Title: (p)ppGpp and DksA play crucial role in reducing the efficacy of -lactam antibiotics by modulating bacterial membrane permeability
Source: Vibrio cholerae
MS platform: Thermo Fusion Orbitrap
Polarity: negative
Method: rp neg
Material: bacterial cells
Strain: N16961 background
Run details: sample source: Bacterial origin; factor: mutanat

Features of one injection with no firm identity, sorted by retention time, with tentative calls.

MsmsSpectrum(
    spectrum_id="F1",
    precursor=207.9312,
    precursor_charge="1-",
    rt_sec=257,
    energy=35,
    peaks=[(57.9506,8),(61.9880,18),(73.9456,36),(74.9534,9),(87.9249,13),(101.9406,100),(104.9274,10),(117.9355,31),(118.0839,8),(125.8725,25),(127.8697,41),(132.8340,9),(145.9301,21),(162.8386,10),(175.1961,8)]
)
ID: Likely inorganic or metal-containing ion.

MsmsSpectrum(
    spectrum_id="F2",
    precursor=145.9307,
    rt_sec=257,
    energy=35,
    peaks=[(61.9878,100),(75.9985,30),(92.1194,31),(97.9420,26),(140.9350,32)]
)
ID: Likely inorganic or metal-containing ion.

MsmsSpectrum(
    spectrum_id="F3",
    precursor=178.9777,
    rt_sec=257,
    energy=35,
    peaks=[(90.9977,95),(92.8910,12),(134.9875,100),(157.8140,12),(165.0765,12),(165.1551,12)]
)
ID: Precursor loses CO2 to 134.9875.

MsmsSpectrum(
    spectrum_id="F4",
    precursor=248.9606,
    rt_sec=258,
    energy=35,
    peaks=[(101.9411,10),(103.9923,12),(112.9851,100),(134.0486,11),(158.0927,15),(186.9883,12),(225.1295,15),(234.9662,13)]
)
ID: Likely inorganic or metal-containing ion. This scan alone may not settle the call.

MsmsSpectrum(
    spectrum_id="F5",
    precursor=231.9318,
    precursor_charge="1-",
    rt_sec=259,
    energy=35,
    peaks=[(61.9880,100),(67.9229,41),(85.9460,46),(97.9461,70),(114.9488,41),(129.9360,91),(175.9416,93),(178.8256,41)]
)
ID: Likely inorganic or metal-containing ion.

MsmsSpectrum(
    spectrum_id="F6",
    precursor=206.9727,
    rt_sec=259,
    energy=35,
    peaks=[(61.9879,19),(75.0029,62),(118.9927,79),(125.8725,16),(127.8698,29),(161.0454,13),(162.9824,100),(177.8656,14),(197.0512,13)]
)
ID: Likely inorganic or metal-containing ion.

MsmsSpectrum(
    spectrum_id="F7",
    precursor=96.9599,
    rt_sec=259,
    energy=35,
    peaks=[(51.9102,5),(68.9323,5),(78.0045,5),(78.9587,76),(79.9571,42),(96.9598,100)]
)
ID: Likely inorganic or metal-containing ion. This scan alone may not settle the call.

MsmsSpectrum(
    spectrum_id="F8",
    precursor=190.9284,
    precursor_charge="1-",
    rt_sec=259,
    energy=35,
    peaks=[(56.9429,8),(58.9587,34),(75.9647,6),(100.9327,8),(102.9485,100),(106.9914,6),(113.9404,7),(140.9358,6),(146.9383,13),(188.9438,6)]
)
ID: Likely inorganic or metal-containing ion.

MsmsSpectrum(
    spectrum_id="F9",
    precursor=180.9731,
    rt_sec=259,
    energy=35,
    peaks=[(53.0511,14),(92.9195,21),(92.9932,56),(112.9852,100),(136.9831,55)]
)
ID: Likely inorganic or metal-containing ion.

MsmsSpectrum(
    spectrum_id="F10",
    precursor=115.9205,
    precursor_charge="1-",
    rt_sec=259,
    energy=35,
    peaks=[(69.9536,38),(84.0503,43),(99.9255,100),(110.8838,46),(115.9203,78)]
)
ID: Likely inorganic or metal-containing ion.

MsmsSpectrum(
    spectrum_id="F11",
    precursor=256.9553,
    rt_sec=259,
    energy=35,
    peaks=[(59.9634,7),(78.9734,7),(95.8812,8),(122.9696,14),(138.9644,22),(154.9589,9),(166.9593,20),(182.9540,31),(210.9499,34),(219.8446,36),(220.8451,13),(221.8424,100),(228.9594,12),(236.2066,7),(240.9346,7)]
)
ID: Likely inorganic or metal-containing ion.

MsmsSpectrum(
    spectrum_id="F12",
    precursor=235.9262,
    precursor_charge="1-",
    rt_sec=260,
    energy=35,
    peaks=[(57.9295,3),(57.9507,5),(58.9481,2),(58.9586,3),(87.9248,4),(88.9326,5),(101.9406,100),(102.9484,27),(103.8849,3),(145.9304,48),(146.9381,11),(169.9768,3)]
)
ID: Likely inorganic or metal-containing ion.

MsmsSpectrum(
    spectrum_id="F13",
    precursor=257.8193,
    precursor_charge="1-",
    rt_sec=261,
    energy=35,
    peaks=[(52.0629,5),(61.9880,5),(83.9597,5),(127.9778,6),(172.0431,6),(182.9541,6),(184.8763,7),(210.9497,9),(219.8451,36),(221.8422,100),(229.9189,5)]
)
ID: Likely inorganic or metal-containing ion.

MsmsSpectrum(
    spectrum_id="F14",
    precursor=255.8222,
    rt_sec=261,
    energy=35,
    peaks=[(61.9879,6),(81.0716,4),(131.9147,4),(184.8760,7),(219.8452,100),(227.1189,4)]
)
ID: Likely inorganic or metal-containing ion. This scan alone may not settle the call.

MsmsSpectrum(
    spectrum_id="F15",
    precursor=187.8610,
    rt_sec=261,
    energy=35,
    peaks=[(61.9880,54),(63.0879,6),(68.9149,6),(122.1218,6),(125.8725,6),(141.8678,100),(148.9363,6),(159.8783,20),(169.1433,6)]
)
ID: Likely inorganic or metal-containing ion. This scan alone may not settle the call.
